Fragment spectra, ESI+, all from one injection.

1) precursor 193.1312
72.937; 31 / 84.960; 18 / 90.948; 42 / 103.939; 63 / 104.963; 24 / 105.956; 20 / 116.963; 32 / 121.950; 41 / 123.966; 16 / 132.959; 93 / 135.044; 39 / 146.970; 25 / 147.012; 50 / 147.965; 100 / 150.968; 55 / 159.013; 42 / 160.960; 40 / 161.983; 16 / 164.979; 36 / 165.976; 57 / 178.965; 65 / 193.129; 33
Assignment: Likely inorganic or metal-containing ion. Confidence 0.80. It comes off at 8.6 min.

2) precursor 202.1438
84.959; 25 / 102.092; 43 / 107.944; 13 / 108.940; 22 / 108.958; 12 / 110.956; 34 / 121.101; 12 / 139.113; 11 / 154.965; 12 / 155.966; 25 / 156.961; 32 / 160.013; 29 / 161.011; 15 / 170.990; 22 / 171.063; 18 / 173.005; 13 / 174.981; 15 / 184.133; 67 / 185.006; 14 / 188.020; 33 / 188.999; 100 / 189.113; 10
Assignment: Ion formula probably C10H20NO3+. Some main peaks are unassigned, so the spectrum may be mixed. It comes off at 8.6 min.

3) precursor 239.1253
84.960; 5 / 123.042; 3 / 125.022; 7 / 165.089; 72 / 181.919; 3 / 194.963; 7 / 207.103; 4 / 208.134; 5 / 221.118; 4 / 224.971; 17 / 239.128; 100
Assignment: No annotation. It comes off at 8.6 min.

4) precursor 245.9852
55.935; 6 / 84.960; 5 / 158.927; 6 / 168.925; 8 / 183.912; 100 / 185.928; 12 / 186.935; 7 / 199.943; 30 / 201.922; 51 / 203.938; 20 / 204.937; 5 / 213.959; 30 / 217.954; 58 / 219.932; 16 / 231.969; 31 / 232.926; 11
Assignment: Likely inorganic or metal-containing ion. Confidence 0.80. It comes off at 8.6 min.

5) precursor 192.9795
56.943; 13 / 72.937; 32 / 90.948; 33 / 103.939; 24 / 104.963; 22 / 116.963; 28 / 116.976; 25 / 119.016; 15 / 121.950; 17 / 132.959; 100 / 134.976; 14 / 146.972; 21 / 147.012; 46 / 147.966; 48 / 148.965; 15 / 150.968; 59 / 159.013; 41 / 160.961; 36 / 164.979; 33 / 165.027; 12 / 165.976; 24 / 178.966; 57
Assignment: Likely inorganic or metal-containing ion. Confidence 0.80. It comes off at 8.6 min.

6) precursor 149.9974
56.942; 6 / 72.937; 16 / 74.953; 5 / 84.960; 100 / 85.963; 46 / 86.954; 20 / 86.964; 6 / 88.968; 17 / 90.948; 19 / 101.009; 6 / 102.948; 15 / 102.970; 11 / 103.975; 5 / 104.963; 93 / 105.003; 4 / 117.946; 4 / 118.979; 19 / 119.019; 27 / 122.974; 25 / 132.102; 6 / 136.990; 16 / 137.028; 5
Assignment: Likely inorganic or metal-containing ion. Confidence 0.80. It comes off at 8.6 min.

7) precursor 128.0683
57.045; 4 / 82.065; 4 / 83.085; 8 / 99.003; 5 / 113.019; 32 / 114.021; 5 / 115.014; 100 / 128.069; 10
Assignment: The ion is C4H11NNaO2+. Another ion of the same compound would help confirm this. Some main peaks are unassigned, so the spectrum may be mixed. It comes off at 8.6 min.

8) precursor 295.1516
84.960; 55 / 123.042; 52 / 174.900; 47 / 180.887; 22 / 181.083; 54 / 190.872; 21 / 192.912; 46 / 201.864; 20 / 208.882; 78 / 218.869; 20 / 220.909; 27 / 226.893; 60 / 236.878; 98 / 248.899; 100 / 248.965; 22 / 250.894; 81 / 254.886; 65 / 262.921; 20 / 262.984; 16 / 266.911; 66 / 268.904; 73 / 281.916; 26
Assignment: Likely inorganic or metal-containing ion. A better scan would help confirm this. Confidence 0.78. It comes off at 8.6 min.

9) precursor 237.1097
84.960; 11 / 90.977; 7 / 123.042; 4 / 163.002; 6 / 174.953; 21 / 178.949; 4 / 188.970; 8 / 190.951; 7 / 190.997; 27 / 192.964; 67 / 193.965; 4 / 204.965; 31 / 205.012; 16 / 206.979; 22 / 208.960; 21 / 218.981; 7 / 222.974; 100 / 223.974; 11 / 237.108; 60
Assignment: Likely inorganic or metal-containing ion. Confidence 0.80. It comes off at 8.6 min.

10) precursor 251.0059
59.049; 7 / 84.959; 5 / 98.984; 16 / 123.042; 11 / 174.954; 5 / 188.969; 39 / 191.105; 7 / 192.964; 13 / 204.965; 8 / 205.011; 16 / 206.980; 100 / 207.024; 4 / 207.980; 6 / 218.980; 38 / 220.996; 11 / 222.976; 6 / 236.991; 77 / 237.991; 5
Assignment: Likely inorganic or metal-containing ion. Confidence 0.80. It comes off at 8.6 min.

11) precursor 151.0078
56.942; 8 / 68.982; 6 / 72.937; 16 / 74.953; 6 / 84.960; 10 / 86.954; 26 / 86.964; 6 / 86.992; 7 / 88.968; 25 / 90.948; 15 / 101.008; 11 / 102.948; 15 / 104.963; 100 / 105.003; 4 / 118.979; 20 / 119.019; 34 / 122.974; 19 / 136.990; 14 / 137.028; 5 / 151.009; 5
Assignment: Likely inorganic or metal-containing ion. Confidence 0.80. It comes off at 8.6 min.

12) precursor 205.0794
84.960; 1 / 127.955; 1 / 133.077; 2 <C8H9N2+> / 145.065; 1 / 145.967; 2 / 158.962; 1 / 159.946; 1 / 163.032; 13 <C8H7N2S+> / 163.977; 1 / 164.040; 24 <C8H8N2S+•> / 165.048; 6 <C8H9N2S+> / 172.986; 2 / 177.956; 3 / 190.996; 7 / 191.972; 3 / 205.079; 100 <C11H13N2S+ (precursor)>
Assignment: Ion formula probably C11H13N2S+. The call may need more than this one scan. Confidence 0.83. It comes off at 8.6 min.
Possible structures for C11H12N2S [M+H]+ (probability): 6-methyl-2-prop-2-enylsulfanyl-1H-benzimidazole, C=CCSc1nc2ccc(C)cc2[nH]1: 10% | 7-methyl-3,4-dihydro-2H-[1,3]thiazino[3,2-a]benzimidazole, Cc1ccc2nc3n(c2c1)CCCS3: 4% | not listed: 86%

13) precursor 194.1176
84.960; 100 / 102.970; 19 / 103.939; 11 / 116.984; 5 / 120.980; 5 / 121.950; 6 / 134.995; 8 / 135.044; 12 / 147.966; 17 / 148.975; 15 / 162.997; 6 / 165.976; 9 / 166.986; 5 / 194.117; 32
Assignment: Ion formula probably C11H16NO2+. The call may need more than this one scan. Some main peaks are unassigned, so the spectrum may be mixed. It comes off at 8.6 min.

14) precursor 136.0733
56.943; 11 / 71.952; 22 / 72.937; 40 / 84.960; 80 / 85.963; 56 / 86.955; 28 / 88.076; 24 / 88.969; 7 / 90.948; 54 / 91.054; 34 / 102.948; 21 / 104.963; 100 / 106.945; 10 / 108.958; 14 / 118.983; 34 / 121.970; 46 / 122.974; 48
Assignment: Likely inorganic or metal-containing ion. Confidence 0.80. It comes off at 8.6 min.

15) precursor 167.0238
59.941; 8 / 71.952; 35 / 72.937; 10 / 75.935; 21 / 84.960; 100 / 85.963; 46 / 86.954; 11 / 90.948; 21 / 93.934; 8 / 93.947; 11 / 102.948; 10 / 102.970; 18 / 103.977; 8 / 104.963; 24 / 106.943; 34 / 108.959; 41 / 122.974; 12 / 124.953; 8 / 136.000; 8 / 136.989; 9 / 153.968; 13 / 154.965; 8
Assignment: Likely inorganic or metal-containing ion. Confidence 0.80. It comes off at 8.6 min.

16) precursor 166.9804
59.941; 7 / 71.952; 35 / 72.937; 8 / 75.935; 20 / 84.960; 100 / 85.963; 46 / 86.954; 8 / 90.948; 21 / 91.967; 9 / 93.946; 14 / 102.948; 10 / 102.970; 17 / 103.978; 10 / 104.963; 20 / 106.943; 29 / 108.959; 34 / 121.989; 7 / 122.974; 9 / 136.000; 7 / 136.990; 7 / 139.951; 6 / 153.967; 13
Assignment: Likely inorganic or metal-containing ion. Confidence 0.80. It comes off at 8.6 min.

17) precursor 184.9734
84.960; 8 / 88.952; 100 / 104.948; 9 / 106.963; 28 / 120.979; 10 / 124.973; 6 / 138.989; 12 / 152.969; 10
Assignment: Likely inorganic or metal-containing ion. Confidence 0.80. It comes off at 8.6 min.

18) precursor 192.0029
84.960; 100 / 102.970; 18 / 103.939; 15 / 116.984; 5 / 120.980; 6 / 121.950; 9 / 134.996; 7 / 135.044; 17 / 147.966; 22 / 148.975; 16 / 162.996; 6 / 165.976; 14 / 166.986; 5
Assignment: Likely inorganic or metal-containing ion. Confidence 0.80. It comes off at 8.7 min.

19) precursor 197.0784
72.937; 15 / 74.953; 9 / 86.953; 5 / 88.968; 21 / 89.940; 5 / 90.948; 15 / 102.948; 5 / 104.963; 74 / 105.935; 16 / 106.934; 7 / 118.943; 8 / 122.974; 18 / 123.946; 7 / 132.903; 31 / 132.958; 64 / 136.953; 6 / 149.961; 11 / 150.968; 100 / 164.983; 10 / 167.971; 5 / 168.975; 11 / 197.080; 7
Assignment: Likely inorganic or metal-containing ion. Confidence 0.80. It comes off at 8.7 min.

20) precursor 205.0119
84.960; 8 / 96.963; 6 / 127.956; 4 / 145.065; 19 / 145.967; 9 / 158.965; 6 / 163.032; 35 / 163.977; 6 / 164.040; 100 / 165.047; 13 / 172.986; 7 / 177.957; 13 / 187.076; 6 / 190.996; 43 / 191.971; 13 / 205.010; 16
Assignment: Likely inorganic or metal-containing ion. A better scan would help confirm this. Confidence 0.78. It comes off at 8.7 min.

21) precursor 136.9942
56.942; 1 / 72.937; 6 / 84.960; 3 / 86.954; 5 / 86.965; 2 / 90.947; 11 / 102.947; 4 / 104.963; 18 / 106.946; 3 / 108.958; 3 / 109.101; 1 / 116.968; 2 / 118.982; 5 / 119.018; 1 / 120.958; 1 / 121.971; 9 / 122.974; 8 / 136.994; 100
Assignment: Likely inorganic or metal-containing ion. Confidence 0.80. It comes off at 8.7 min.

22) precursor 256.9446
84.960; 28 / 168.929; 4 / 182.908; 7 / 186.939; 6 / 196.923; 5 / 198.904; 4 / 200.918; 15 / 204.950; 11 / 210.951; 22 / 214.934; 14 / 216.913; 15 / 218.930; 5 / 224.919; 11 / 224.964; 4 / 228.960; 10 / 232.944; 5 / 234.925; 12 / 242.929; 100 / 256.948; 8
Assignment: Likely inorganic or metal-containing ion. Confidence 0.80. It comes off at 8.7 min.

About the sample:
Organism or sample type: Mus musculus
Acquired on: Q Exactive HF
Sample metadata: material: pancreatic islets
Data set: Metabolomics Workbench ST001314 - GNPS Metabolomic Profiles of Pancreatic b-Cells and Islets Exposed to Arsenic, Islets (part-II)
